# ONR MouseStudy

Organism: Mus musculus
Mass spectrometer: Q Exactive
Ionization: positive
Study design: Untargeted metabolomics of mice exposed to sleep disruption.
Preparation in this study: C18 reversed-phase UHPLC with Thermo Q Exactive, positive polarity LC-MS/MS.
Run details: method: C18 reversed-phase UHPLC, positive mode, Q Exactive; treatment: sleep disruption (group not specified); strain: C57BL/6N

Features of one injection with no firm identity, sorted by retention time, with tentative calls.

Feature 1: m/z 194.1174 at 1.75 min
S, >50%:
194.1175 [precursor], 135.0440 [C8H7O2+ (loss of C3H9N)]
M, 15-50%:
58.0656 [C3H8N+ (loss of C8H8O2)]
W, <15%:
177.0547, 84.0809 [C5H10N+ (loss of C6H6O2)], 123.0919, 150.1278 [C10H16N+ (loss of CO2)], 59.0497 [C3H7O+ (loss of C8H9NO)], 136.0474, 145.0282, 133.1011 [C10H13+ (loss of CH3NO2)], 98.0964 [C6H12N+ (loss of C5H4O2)], 153.0546, 106.0651 [C7H8N+ (loss of C4H8O2)], 107.0491 [C7H7O+ (loss of C4H9NO)], 149.0602 [C9H9O2+ (loss of C2H7N)], 147.0634, 105.0699 [C8H9+ (loss of C3H7NO2)], 170.9734, 89.0599, 135.0805, 149.0961, 107.0853, 93.0698
Identity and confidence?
Ion C11H16NO2+, likely [M+H]+ of C11H15NO2; structure open.

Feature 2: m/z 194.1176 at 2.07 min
S, >50%:
194.1175 [precursor]
M, 15-50%:
135.0440 [C8H7O2+ (loss of C3H9N)], 133.1012 [C10H13+ (loss of CH3NO2)], 58.0656 [C3H8N+ (loss of C8H8O2)]
W, <15%:
147.0636, 177.0548, 91.0542 [C7H7+ (loss of C4H9NO2)], 153.0547, 145.0284, 136.0475, 131.0854 [C10H11+ (loss of CH5NO2)], 105.0699 [C8H9+ (loss of C3H7NO2)], 134.1044, 147.1170, 175.1118, 84.0808 [C5H10N+ (loss of C6H6O2)], 94.0651 [C6H8N+ (loss of C5H8O2)], 107.0492 [C7H7O+ (loss of C4H9NO)], 93.0699 [C7H9+ (loss of C4H7NO2)], 79.0544 [C6H7+ (loss of C5H9NO2)], 123.0914, 149.0596 [C9H9O2+ (loss of C2H7N)], 89.0599, 135.1168 [C10H15+ (loss of CHNO2)], 59.0497 [C3H7O+ (loss of C8H9NO)], 119.0857 [C9H11+ (loss of C2H5NO2)], 149.0962 [C10H13O+ (loss of CH3NO)], 170.9728
What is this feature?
Ion C11H16NO2+, likely [M+H]+ of C11H15NO2; structure open.

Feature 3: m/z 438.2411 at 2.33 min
S, >50%:
438.2397 [precursor], 350.1389 [C21H20NO4+ (loss of C4H12N2)], 86.0965 [C5H12N+]
M, 15-50%:
107.0492 [C7H7O+], 72.0811 [C4H10N+], 177.1027 [C10H13N2O+], 84.0809 [C5H10N+], 70.0655 [C4H8N+], 120.0807 [C8H10N+], 351.1428
W, <15%:
155.1181 [C8H15N2O+], 205.0981 [C11H13N2O2+], 323.0927, 116.0705 [C5H10NO2+], 244.0966 [C14H14NO3+ (loss of C11H18N2O)], 233.1499 [C10H21N2O4+], 322.1445 [C20H20NO3+ (loss of C5H12N2O)], 243.0894 [C14H13NO3+•], 110.0714 [C5H8N3+], 166.0609 [C7H8N3O2+], 265.0861 [C17H13O3+ (loss of C8H19N3O)], 422.1616, 187.0387 [C11H7O3+], 112.1122 [C7H14N+], 201.0543 [C12H9O3+], 421.2120 [C25H29N2O4+ (loss of NH3)], 215.1392 [C10H19N2O3+], 293.0811 [C18H13O4+ (loss of C7H19N3)]
Best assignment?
[M+H]+ of C25H31N3O4; a weak lead is Lunarine, O=C1CCC23C=CC(=O)NCCCCNCCCNC(=O)C=Cc4ccc(c2c4)OC3C1 or something close to it.
Possible structures for C25H31N3O4 [M+H]+ (probability): Lunarine, O=C1CCC23C=CC(=O)NCCCCNCCCNC(=O)C=Cc4ccc(c2c4)OC3C1 0.39 | other 0.61

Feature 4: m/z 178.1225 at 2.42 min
S, >50%:
178.1226 [precursor]
M, 15-50%:
119.0491 [C8H7O+ (loss of C3H9N)], 58.0656 [C3H8N+ (loss of C8H8O)], 145.0283
W, <15%:
91.0542 [C7H7+ (loss of C4H9NO)], 117.0334, 164.0469, 120.0525, 155.0416, 146.0315, 149.0596, 142.0338, 59.0733, 89.0384, 128.9506, 56.9652, 151.0751
Best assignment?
Ion C11H16NO+, likely [M]+ of C11H16NO; structure open. This scan alone may not settle the call.
Possible structures for C11H16NO [M]+ (probability): (3-formylphenyl)methyl-trimethylazanium, C[N+](C)(C)Cc1cccc(C=O)c1 0.23 | trimethyl(phenacyl)azanium, C[N+](C)(C)CC(=O)c1ccccc1 0.13 | (2-formylphenyl)methyl-trimethylazanium, C[N+](C)(C)Cc1ccccc1C=O 0.08 | (4-formylphenyl)methyl-trimethylazanium, C[N+](C)(C)Cc1ccc(C=O)cc1 0.03 | other 0.53

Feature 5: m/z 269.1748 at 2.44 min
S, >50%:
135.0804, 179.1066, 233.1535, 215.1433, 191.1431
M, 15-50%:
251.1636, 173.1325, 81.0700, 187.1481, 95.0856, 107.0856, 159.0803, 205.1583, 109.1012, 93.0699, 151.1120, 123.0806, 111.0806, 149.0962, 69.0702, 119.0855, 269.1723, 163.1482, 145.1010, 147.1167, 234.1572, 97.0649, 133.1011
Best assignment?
Precursor loses H2O to 251.1636, 2 H2O to 233.1535, 3 H2O to 215.1433, CH2O2 + H2O to 205.1583. Low-mass fragments fit 163.1482 C12H19+, 151.1120 C10H15O+, 149.0962 C10H13O+, 147.1167 C11H15+, 133.1011 C10H13+, 123.0806 C8H11O+, 119.0855 C9H11+, 111.0806 C7H11O+, 109.1012 C8H13+, 107.0856 C8H11+, 97.0649 C6H9O+, 95.0856 C7H11+, 93.0699 C7H9+, 81.0700 C6H9+, 69.0702 C5H9+. No confident formula. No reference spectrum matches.

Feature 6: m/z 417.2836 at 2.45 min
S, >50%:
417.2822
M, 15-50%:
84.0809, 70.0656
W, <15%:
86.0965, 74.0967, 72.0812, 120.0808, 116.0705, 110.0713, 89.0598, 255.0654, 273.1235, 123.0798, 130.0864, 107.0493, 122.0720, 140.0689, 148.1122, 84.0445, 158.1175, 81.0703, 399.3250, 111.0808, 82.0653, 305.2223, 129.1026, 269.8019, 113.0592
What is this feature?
Low-mass fragments fit 148.1122 C10H14N+, 130.0864 C6H12NO2+, 129.1026 C6H13N2O+, 120.0808 C8H10N+, 116.0705 C5H10NO2+, 111.0808 C7H11O+, 107.0493 C7H7O+, 89.0598 C4H9O2+, 86.0965 C5H12N+, 84.0809 C5H10N+, 84.0445 C4H6NO+, 82.0653 C5H8N+, 81.0703 C6H9+, 74.0967 C4H12N+, 72.0812 C4H10N+, 70.0656 C4H8N+. Commonly read as 120.0808 (phenylalanine immonium), 89.0598 (polyethylene glycol unit), 86.0965 (leucine or isoleucine immonium), though other structures fit. No confident formula. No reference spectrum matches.

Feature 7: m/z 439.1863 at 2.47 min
S, >50%:
204.1020 [C12H14NO2+], 147.0440 [C9H7O2+], 201.0544 [C12H9O3+], 72.0811 [C4H10N+], 439.1868 [precursor], 256.0602 [C14H10NO4+ (loss of C10H17NO2)], 292.2014, 323.0910 [C19H15O5+ (loss of C5H12N2O)]
M, 15-50%:
422.1598 [C24H24NO6+ (loss of NH3)], 298.1067 [C17H16NO4+ (loss of C7H11NO2)], 275.1735, 205.1054
W, <15%:
293.2049, 202.0579, 291.0645 [C18H11O4+ (loss of C6H16N2O2)], 148.0472, 423.1634, 324.0943, 221.1286 [C12H17N2O2+], 257.0635, 274.1912, 203.1173 [C12H15N2O+], 218.1180 [C13H16NO2+], 315.1335 [C17H19N2O4+ (loss of C7H8O2)], 119.0489 [C8H7O+], 299.1105, 70.0653 [C4H8N+], 98.0600 [C5H8NO+]
Annotation?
Ion C24H27N2O6+, likely [M+H]+ of C24H26N2O6; structure open.

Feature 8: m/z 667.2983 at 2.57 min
S, >50%:
305.1491 [C16H21N2O4+], 142.0865 [C7H12NO2+], 140.0706 [C7H10NO2+], 482.2302
M, 15-50%:
182.0812 [C9H12NO3+], 204.0651 [C11H10NO3+], 313.1165 [C14H19NO7+•], 164.0707 [C9H10NO2+], 327.1340 [C18H19N2O4+], 86.0965 [C5H12N+], 70.0654 [C4H8N+], 148.0759 [C9H10NO+], 72.0809 [C4H10N+], 287.1378 [C16H19N2O3+], 206.0797 [C9H10N4O2+•]
W, <15%:
84.0444 [C4H6NO+], 136.0756 [C8H10NO+], 341.1501 [C19H21N2O4+], 110.0715 [C5H8N3+], 116.0708 [C5H10NO2+], 345.1453 [C18H21N2O5+], 120.0808 [C8H10N+], 122.0600 [C7H8NO+], 84.0807 [C5H10N+], 154.0854 [C8H12NO2+], 309.1214, 152.0700 [C8H10NO2+], 306.1497
What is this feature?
Ion C34H43N4O10+, likely [M+H]+ of C34H42N4O10; structure open.

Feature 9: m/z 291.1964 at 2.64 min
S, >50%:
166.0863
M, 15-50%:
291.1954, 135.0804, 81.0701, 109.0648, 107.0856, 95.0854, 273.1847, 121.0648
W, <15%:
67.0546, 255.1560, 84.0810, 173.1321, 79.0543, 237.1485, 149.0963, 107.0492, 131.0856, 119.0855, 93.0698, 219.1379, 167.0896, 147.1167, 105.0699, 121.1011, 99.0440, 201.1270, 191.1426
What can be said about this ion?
Low-mass fragments fit 173.1321 C13H17+, 149.0963 C10H13O+, 147.1167 C11H15+, 131.0856 C10H11+, 121.0648 C8H9O+, 119.0855 C9H11+, 109.0648 C7H9O+, 107.0856 C8H11+, 107.0492 C7H7O+, 105.0699 C8H9+, 95.0854 C7H11+, 93.0698 C7H9+, 84.0810 C5H10N+, 81.0701 C6H9+, 79.0543 C6H7+, 67.0546 C5H7+. No confident formula. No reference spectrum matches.

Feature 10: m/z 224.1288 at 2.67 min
S, >50%:
224.1281 [precursor]
M, 15-50%:
165.0548 [C9H9O3+ (loss of C3H9N)], 93.0700 [C7H9+ (loss of C5H9NO3)], 207.1380, 179.1430, 95.0856 [C7H11+ (loss of C5H7NO3)], 123.0804 [C8H11O+ (loss of C4H7NO2)], 135.1168 [C10H15+ (loss of C2H3NO3)], 142.0283, 69.0703 [C5H9+ (loss of C7H9NO3)], 161.1326, 121.0648 [C8H9O+ (loss of C4H9NO2)], 189.1271, 180.0440
W, <15%:
121.1010, 147.1168 [C11H15+ (loss of CH3NO3)], 182.1175 [C10H16NO2+ (loss of C2H2O)], 58.0656 [C3H8N+ (loss of C9H10O3)], 109.1013 [C8H13+ (loss of C4H5NO3)], 136.1121 [C9H14N+ (loss of C3H4O3)], 81.0700 [C6H9+ (loss of C6H9NO3)], 119.0856 [C9H11+ (loss of C3H7NO3)], 151.0755 [C9H11O2+ (loss of C3H7NO)], 79.0544 [C6H7+ (loss of C6H11NO3)], 91.0542 [C7H7+ (loss of C5H11NO3)], 137.1327 [C10H17+ (loss of C2HNO3)], 155.9744, 111.0804 [C7H11O+ (loss of C5H7NO2)]
What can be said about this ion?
Ion formula probably C12H18NO3+. This scan alone may not settle the call.

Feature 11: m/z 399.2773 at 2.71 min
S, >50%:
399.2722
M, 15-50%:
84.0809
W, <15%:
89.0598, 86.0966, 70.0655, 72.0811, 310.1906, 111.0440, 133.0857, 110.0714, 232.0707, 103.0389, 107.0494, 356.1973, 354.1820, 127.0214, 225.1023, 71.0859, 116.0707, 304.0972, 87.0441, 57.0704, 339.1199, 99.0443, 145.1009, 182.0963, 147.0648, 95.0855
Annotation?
Low-mass fragments fit 145.1009 C11H13+, 116.0707 C5H10NO2+, 107.0494 C7H7O+, 103.0389 C4H7O3+, 99.0443 C5H7O2+, 95.0855 C7H11+, 89.0598 C4H9O2+, 87.0441 C4H7O2+, 86.0966 C5H12N+, 84.0809 C5H10N+, 72.0811 C4H10N+, 71.0859 C5H11+, 70.0655 C4H8N+, 57.0704 C4H9+. Commonly read as 89.0598 (polyethylene glycol unit), 86.0966 (leucine or isoleucine immonium), 84.0809 (lysine or pipecolate immonium), though other structures fit. No confident formula. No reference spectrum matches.

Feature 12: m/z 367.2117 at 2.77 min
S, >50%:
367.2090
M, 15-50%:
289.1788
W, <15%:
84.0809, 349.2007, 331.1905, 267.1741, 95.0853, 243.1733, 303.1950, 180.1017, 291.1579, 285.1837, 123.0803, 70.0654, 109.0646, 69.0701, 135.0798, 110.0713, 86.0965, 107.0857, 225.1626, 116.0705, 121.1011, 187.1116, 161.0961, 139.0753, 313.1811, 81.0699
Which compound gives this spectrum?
Precursor loses H2O to 349.2007, 2 H2O to 331.1905, 3 H2O to 313.1811, CH2O2 + H2O to 303.1950. Low-mass fragments fit 116.0705 C5H10NO2+, 110.0713 C5H8N3+, 107.0857 C8H11+, 95.0853 C7H11+, 86.0965 C5H12N+, 84.0809 C5H10N+, 81.0699 C6H9+, 70.0654 C4H8N+, 69.0701 C5H9+. Commonly read as 110.0713 (histidine immonium), 86.0965 (leucine or isoleucine immonium), 84.0809 (lysine or pipecolate immonium), though other structures fit. Ranked ion formulas (unconfirmed): C21H27N4O2+ (95% of fragment height). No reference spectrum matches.

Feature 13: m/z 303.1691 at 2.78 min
S, >50%:
180.1019 [C10H14NO2+ (loss of C7H9NO)]
M, 15-50%:
124.0757 [C7H10NO+ (loss of C10H13NO2)]
W, <15%:
181.1054, 303.1698 [precursor], 138.0913 [C8H12NO+ (loss of C9H11NO2)], 84.0810, 137.0596, 81.0701, 243.1492, 257.1285, 95.0856, 110.0713, 258.1519, 107.0491, 93.0700
Best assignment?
Ion formula probably C17H23N2O3+.

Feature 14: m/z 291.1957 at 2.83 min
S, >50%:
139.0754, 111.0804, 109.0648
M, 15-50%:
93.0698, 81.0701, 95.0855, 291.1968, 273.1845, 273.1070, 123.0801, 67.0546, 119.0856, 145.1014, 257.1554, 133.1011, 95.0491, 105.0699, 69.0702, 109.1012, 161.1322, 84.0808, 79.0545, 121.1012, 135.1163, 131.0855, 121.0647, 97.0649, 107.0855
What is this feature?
Precursor loses H2O to 273.1845. Low-mass fragments fit 161.1322 C12H17+, 145.1014 C11H13+, 135.1163 C10H15+, 133.1011 C10H13+, 131.0855 C10H11+, 119.0856 C9H11+, 109.1012 C8H13+, 109.0648 C7H9O+, 107.0855 C8H11+, 105.0699 C8H9+, 97.0649 C6H9O+, 95.0855 C7H11+, 93.0698 C7H9+, 84.0808 C5H10N+, 81.0701 C6H9+, 79.0545 C6H7+, 69.0702 C5H9+, 67.0546 C5H7+. Commonly read as 84.0808 (lysine or pipecolate immonium), though other structures fit. No confident formula. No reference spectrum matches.

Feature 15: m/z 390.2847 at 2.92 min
S, >50%:
149.0234 [C8H5O3+]
W, <15%:
71.0859 [C5H11+], 70.0654, 57.0704 [C4H9+], 167.0337 [C8H7O4+], 254.0484, 268.0638, 95.0856 [C7H11+], 121.1011, 84.0809, 273.1848 [C18H25O2+ (loss of C2H15NO4)], 81.0701 [C6H9+], 109.1011 [C8H13+], 93.0698 [C7H9+], 86.0965, 107.0856 [C8H11+], 373.3059, 95.0492 [C6H7O+], 188.1068 [C12H14NO+], 69.0703 [C5H9+], 373.1974, 157.1014 [C12H13+], 133.1011 [C10H13+], 123.0805 [C8H11O+], 151.0392 [C8H7O3+], 344.1141, 83.0493 [C5H7O+], 72.0812
Which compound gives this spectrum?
Ion C20H40NO6+, likely [M+NH4]+ of C20H36O6; structure open. This scan alone may not settle the call.

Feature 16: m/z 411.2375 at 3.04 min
S, >50%:
177.0546 [C10H9O3+], 411.2353 [precursor]
M, 15-50%:
147.0439 [C9H7O2+], 235.1442, 265.1545, 145.0282 [C9H5O2+]
W, <15%:
178.0580, 393.2256 [C22H33O6+ (loss of H2O)], 72.0810, 70.0655, 357.2537, 218.1169, 89.1074, 235.0598, 393.2752, 240.1831, 226.0317, 375.2655, 84.0808, 236.1468, 109.1011, 95.0853, 248.1274, 116.0707, 107.0855, 67.0544, 81.0699, 119.0852
Identity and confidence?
Ion formula probably C22H35O7+. This scan alone may not settle the call.

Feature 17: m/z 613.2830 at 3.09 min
S, >50%:
462.2671
M, 15-50%:
337.2520, 126.0219 [C2H8NO3S+], 463.2703, 480.2775, 319.2418, 498.2881
W, <15%:
227.1433 [C16H19O+], 209.1324, 208.0639 [C7H14NO4S+], 338.2553, 481.2811, 199.1478 [C15H19+], 159.1169 [C12H15+], 320.2455, 516.2979 [C26H46NO7S+ (loss of H3NO3S)], 213.1634 [C16H21+], 227.1788 [C17H23+], 499.2893, 180.1021 [C10H14NO2+], 241.1947 [C18H25+], 211.1479, 107.0858, 225.1634, 147.1165, 133.1010, 185.1322, 241.1586
Which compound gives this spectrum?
[M+NH4]+ of C26H45NO10S2; a weak lead is 3-Sulfocholyltaurine, CC(CCC(=O)NCCS(=O)(=O)O)C1CCC2C3C(O)CC4CC(OS(=O)(=O)O)CCC4(C)C3CC(O)C12C or something close to it.
Possible structures for C26H45NO10S2 [M+NH4]+ (probability): 3-Sulfocholyltaurine, CC(CCC(=O)NCCS(=O)(=O)O)C1CCC2C3C(O)CC4CC(OS(=O)(=O)O)CCC4(C)C3CC(O)C12C 0.28 | CC(CCC(=O)NCCS(=O)(=O)O)C1CCC2C3C(OS(=O)(=O)O)CC4CC(O)CCC4(C)C3CC(O)C12C 0.14 | CC(CCC(=O)NCCS(=O)(=O)O)C1CCC2C3C(O)CC4CC(O)CCC4(C)C3CC(OS(=O)(=O)O)C12C (in silico) 0.03 | other 0.55

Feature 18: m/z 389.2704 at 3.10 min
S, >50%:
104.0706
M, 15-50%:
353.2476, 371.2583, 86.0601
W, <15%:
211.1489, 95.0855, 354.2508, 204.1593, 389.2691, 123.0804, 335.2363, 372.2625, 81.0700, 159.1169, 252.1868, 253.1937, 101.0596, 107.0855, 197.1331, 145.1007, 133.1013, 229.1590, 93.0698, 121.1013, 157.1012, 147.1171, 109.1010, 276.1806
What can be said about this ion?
Ion formula probably C24H37O4+. Some main peaks are unassigned, so the spectrum may be mixed.

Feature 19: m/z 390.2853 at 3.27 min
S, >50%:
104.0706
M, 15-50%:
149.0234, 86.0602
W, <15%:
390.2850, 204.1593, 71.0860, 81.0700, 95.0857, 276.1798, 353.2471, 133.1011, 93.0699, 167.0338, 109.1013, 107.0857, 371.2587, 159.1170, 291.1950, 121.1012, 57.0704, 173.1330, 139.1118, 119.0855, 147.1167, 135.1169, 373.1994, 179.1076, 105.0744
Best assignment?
Low-mass fragments fit 104.0706 C4H10NO2+, 95.0857 C7H11+, 86.0602 C4H8NO+, 81.0700 C6H9+, 71.0860 C5H11+. No confident formula. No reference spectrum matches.
